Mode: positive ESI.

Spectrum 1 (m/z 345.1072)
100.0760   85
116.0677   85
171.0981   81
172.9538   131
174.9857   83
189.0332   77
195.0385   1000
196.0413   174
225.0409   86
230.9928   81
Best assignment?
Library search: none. Formula: undetermined. Low-mass fragments fit 100.0760 C5H10NO+. Retention time: 230 s.

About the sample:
Species named by the depositors: Pseudomonas aeruginosa group
Instrument: maXis
Run details: material: sputum culture in artificial CF medium; setting: pH 7.5
Study: WinCF pH Experiments
